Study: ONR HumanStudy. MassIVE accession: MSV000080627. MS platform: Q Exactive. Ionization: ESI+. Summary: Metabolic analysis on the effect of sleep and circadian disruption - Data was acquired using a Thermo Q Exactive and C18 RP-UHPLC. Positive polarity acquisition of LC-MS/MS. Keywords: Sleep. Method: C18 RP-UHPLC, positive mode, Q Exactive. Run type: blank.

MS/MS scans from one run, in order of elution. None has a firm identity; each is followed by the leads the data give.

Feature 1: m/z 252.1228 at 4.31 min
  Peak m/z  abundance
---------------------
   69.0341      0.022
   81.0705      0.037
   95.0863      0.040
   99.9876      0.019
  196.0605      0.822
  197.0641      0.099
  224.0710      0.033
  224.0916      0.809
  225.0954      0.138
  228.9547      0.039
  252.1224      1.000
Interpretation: [M+H]+ of C13H17NO4, probably CCOC(=O)c1cc(C(=O)OCC)c(C)nc1C. (p = 0.71).
Possible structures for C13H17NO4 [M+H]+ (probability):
  CCOC(=O)c1cc(C(=O)OCC)c(C)nc1C, p=0.71
  diethyl 2-ethylpyridine-3,5-dicarboxylate, CCOC(=O)c1cnc(CC)c(C(=O)OCC)c1, p=0.08
  other, p=0.21
Peak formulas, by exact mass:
  252.1224 C13H18NO4+ (precursor)
  224.0916 C11H14NO4+
  196.0605 C9H10NO4+
  95.0863 C7H11+
  81.0705 C6H9+

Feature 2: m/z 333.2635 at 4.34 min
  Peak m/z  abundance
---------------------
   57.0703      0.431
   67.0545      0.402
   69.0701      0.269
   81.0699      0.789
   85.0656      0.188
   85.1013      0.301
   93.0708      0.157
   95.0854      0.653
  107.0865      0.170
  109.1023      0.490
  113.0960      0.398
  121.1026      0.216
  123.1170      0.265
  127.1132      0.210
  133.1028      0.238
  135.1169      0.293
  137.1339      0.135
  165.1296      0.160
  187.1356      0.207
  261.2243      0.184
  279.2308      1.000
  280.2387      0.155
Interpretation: Ion C18H37O5+, likely [M+H]+ of C18H36O5; structure open. Class: Fatty Acyls. (p = 0.97).
Possible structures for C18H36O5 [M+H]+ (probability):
  9,11,12-trihydroxyoctadecanoic acid, CCCCCCC(O)C(O)CC(O)CCCCCCCC(=O)O, p=0.09
  10,11,12-trihydroxyoctadecanoic acid, CCCCCCC(O)C(O)C(O)CCCCCCCCC(=O)O, p=0.06
  9,10,12-trihydroxyoctadecanoic acid, CCCCCCC(O)CC(O)C(O)CCCCCCCC(=O)O, p=0.05
  other, p=0.80
Peak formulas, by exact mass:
  279.2308 C18H31O2+
  137.1339 C10H17+
  135.1169 C10H15+
  127.1132 C8H15O+
  123.1170 C9H15+
  121.1026 C9H13+
  113.0960 C7H13O+
  109.1023 C8H13+
  107.0865 C8H11+
  95.0854 C7H11+
  93.0708 C7H9+
  85.1013 C6H13+
  85.0656 C5H9O+
  81.0699 C6H9+
  69.0701 C5H9+
  67.0545 C5H7+
  57.0703 C4H9+

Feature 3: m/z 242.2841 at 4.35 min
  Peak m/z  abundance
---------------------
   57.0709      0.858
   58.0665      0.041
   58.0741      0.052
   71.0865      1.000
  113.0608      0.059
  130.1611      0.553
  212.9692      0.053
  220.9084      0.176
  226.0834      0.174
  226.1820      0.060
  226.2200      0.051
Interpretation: Not annotated.

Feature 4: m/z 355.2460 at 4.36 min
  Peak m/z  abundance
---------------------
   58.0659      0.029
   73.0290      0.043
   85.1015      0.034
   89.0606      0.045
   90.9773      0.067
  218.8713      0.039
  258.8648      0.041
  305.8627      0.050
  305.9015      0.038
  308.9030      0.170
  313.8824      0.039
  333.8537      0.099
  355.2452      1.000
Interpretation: Ion formula probably C20H35O5+. This scan alone may not settle the call.

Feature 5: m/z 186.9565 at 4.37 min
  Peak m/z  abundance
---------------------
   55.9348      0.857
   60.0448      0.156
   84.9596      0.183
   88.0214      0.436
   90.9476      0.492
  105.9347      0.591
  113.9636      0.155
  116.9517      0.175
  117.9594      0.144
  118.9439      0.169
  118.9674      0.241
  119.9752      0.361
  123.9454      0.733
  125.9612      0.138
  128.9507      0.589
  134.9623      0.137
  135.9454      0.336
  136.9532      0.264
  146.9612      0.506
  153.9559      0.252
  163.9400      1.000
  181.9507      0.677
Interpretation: Likely inorganic or metal-containing ion. (p = 0.80)

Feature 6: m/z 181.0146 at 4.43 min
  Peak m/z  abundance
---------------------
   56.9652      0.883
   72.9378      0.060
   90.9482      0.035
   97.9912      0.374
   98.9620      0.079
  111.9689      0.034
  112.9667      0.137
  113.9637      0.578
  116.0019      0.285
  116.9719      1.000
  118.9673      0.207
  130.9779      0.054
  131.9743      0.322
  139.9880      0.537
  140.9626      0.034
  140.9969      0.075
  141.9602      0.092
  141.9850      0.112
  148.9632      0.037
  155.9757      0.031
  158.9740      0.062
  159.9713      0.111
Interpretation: Likely inorganic or metal-containing ion. (p = 0.80)

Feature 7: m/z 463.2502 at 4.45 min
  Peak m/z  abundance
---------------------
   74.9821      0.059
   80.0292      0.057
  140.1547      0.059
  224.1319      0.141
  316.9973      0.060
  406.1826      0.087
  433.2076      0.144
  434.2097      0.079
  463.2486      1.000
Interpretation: The ion is C30H31N4O+. This scan alone may not settle the call. (p = 0.92)

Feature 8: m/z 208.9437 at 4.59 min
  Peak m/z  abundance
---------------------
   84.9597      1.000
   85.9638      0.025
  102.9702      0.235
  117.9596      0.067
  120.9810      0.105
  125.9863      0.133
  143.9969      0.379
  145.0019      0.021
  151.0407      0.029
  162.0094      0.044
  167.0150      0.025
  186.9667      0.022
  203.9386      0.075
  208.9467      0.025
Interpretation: Likely inorganic or metal-containing ion. (p = 0.80)

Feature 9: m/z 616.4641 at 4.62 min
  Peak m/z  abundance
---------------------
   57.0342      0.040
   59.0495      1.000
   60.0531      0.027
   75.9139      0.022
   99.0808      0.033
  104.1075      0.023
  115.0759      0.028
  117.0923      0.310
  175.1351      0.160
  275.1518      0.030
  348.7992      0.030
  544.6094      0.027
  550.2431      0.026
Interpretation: [M+NH4]+ of C30H62O11, probably PPG (10), CC(O)COC(C)COC(C)COC(C)COC(C)COC(C)COC(C)COC(C)COC(C)COC(C)CO. (p = 0.81).
Possible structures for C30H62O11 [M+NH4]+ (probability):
  PPG (10), CC(O)COC(C)COC(C)COC(C)COC(C)COC(C)COC(C)COC(C)COC(C)COC(C)CO, p=0.81
  CC(O)COC(C)COC(C)COC(C)COC(C)COCC(C)OCC(C)OCC(C)OCC(C)OCC(C)O, p=0.06
  other, p=0.13
Peak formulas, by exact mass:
  117.0923 C6H13O2+
  59.0495 C3H7O+

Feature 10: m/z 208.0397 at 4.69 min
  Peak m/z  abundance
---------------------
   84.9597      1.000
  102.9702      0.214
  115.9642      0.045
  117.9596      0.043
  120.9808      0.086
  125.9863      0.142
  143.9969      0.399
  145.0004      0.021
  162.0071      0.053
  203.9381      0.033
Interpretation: Reads as calcium adduct ion (CaC7H10N3O2+). (p = 0.80)

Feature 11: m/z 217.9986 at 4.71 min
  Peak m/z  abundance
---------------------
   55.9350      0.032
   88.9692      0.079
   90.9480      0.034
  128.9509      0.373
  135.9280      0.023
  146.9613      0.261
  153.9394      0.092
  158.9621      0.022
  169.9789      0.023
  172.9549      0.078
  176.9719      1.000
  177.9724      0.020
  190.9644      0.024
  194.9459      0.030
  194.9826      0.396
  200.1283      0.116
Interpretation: Likely inorganic or metal-containing ion. (p = 0.80)

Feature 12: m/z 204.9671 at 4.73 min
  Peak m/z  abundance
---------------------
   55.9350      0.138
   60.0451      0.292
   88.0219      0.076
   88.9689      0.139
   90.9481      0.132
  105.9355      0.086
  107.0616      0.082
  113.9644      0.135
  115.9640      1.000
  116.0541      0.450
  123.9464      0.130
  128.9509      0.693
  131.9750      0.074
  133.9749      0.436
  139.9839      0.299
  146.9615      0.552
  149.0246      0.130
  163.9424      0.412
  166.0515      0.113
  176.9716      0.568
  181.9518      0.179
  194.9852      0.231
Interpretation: Likely inorganic or metal-containing ion. This scan alone may not settle the call. (p = 0.78)

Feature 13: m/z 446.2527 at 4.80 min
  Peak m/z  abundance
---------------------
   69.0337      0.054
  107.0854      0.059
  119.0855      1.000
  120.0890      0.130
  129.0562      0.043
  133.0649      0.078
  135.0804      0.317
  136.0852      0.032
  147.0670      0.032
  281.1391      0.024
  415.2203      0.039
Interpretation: Ion C25H36NO6+, likely [M+NH4]+ of C25H32O6; structure open. (p = 0.88).
Possible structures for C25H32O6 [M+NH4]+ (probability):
  Cc1ccc(C2OC(C(O)CO)C3OC(c4ccc(C)c(C)c4)OC(C)C3O2)cc1C, p=0.13
  Cc1ccc(C2OC3COC(c4ccc(C(C)C)cc4)OC3C(C(O)CO)O2)cc1C, p=0.09
  Cc1ccc(C2OCC3OC(c4ccc(C(C)C)cc4)OC(C(O)CO)C3O2)cc1C, p=0.05
  other, p=0.73
Peak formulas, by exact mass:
  135.0804 C9H11O+
  133.0649 C9H9O+
  129.0562 C6H9O3+
  119.0855 C9H11+
  107.0854 C8H11+
  69.0337 C4H5O+

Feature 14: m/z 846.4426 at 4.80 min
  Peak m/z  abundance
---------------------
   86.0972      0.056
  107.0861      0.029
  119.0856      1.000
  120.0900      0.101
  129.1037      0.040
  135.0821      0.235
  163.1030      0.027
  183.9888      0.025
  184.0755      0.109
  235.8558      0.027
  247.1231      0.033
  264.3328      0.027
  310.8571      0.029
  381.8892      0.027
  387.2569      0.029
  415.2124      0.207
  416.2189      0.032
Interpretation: Ion formula probably C48H64NO12+. This ion alone may not settle the call. (p = 0.70).
Peak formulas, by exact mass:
  415.2124 C24H31O6+
  184.0755 C12H10NO+
  119.0856 C9H11+
  86.0972 C5H12N+

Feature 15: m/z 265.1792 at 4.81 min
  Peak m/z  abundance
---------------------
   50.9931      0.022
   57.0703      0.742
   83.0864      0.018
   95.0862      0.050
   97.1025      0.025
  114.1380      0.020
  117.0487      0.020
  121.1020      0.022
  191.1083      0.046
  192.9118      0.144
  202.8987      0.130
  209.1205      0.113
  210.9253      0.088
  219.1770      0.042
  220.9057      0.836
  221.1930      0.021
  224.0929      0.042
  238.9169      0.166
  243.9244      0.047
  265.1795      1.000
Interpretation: Unassigned.

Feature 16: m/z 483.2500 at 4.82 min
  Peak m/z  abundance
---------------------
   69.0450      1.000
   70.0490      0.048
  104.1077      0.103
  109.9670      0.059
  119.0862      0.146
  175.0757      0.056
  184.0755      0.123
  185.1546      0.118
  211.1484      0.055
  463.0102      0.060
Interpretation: Ion formula probably C23H41NaO7P+. This ion alone may not settle the call.

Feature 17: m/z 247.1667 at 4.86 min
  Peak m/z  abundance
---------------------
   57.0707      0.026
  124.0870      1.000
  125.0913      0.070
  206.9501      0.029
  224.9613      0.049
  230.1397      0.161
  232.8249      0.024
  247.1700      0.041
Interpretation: Ion formula probably C12H19N6+. This scan alone may not settle the call. (p = 0.78).
Peak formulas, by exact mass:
  230.1397 C12H16N5+
  124.0870 C6H10N3+

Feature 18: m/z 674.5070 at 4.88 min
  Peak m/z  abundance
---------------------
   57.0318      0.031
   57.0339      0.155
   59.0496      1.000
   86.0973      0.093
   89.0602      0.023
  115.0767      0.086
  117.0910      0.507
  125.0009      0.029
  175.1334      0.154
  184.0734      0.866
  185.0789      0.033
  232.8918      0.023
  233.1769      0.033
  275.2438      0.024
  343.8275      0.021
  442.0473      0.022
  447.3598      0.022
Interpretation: No confident match or formula.

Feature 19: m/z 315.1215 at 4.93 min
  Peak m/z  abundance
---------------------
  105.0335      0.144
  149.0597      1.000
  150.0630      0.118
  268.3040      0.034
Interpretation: [M+H]+ of C18H18O5, probably Diethylene glycol dibenzoate, O=C(OCCOCCOC(=O)c1ccccc1)c1ccccc1. (p = 0.84).
Possible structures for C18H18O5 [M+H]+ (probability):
  Diethylene glycol dibenzoate, O=C(OCCOCCOC(=O)c1ccccc1)c1ccccc1, p=0.84
  other, p=0.16
Peak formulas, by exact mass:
  149.0597 C9H9O2+ (*CCOC(=O)c1ccccc1)
  105.0335 C7H5O+ benzoyl

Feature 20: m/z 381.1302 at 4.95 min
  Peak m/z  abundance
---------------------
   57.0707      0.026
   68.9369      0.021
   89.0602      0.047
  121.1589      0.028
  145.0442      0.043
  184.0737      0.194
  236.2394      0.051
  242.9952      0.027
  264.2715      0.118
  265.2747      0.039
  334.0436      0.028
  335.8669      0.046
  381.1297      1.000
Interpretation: Unknown.

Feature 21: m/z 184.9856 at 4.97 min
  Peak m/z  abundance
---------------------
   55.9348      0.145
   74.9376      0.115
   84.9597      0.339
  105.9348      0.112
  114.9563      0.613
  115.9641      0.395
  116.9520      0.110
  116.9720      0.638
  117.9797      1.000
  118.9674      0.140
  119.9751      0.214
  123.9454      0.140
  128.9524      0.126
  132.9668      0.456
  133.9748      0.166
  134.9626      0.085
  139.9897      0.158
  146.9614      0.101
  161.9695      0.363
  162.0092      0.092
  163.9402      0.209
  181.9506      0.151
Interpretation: Likely inorganic or metal-containing ion. This scan alone may not settle the call. (p = 0.78)

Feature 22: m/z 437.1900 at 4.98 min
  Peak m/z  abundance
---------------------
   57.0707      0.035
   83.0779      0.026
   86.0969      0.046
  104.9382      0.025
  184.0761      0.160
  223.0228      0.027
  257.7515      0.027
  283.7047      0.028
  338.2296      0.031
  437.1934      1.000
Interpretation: Unknown.
